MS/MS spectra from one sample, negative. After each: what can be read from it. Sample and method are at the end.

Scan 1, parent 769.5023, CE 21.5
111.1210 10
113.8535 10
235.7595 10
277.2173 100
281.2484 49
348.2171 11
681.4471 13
Ion C42H74O10P-, likely [M-H]- of C42H75O10P; structure open. Likely class: Glycerophospholipids. Estimated probability 0.82. It comes off at 729 s.
Peak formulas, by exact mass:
- m/z 277.2173 C18H29O2-
- m/z 281.2484 C18H33O2-

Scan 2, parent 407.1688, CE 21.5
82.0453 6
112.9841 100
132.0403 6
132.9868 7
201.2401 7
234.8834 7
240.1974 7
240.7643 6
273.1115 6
Ion formula C19H26F3O6-; adduct and structure open. This ion alone may not settle the call. It comes off at 734 s.

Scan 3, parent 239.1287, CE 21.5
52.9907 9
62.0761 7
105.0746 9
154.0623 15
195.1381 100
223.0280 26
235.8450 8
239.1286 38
Precursor loses CO2 to 195.1381. No formula scored well. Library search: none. It comes off at 808 s.

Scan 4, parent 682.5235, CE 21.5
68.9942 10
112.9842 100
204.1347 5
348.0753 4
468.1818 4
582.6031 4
Ion formula probably C37H73NNaO8-. This ion alone may not settle the call. It comes off at 907 s.

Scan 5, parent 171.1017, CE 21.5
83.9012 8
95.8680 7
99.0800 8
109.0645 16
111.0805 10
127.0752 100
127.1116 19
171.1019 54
No formula scored well. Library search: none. The spectrum may be mixed. It comes off at 975 s.

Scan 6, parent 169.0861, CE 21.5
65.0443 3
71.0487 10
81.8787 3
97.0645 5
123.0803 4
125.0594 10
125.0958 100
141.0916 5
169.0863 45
Precursor loses CO2 to 125.0958. No formula scored well. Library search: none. It comes off at 1087 s.

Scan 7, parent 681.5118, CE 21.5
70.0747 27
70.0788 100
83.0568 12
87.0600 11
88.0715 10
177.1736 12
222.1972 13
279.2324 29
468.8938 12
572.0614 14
Formula candidates: C44H65N4O2- (42% of fragment height). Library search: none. It comes off at 1089 s.

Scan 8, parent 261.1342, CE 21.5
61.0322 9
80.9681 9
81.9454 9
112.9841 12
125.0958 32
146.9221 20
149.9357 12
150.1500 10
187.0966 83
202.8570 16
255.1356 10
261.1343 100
Ion formula probably C12H21O6-. This spectrum alone may not be enough to confirm it. It comes off at 1291 s.

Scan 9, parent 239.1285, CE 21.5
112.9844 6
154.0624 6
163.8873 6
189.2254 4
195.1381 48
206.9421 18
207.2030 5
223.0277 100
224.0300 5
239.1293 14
Ion formula probably C13H19O4-. This spectrum alone may not be enough to confirm it. The spectrum may be mixed. It comes off at 1643 s.

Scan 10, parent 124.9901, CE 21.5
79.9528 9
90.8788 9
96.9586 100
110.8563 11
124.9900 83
Likely inorganic or metal-containing ion. Estimated probability 0.65. It comes off at 1751 s.

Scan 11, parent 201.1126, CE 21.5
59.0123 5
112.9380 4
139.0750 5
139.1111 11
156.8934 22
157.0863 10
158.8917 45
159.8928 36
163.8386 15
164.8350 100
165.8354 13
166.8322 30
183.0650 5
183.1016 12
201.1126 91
Ion formula probably C10H17O4-. The spectrum may be mixed. It comes off at 1843 s.

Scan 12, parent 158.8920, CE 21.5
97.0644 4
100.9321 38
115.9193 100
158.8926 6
Likely inorganic or metal-containing ion. Estimated probability 0.80. The spectrum may be mixed. It comes off at 2039 s.

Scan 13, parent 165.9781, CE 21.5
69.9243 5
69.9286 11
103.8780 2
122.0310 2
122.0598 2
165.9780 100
Likely inorganic or metal-containing ion. Estimated probability 0.65. It comes off at 2092 s.

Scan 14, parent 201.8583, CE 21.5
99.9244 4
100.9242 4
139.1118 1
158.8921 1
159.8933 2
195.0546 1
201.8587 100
Likely inorganic or metal-containing ion. Estimated probability 0.80. It comes off at 2364 s.

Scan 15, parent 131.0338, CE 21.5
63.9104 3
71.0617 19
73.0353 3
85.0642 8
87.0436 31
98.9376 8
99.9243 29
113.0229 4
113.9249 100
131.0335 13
Precursor loses CO2 to 87.0436. No formula scored well. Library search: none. The spectrum may be mixed. It comes off at 2451 s.

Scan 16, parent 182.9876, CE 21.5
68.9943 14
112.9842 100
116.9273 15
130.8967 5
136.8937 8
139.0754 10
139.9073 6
Likely inorganic or metal-containing ion. This scan alone may not settle the call. Estimated probability 0.78. It comes off at 2456 s.

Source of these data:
Species: Solanum lycopersicum
Instrument: Thermo Q Exactive Plus Orbitrap
This injection: treatment: hypoxia (48 h waterlogging); extract: isopropanol/chloroform/methanol lipid extraction; material: roots; method: C30 reversed phase, negative mode; strain: Moneymaker; chromatography: Reversed phase; Thermo Accucore C30 (150 x 2.1mm,2.6um)
Project: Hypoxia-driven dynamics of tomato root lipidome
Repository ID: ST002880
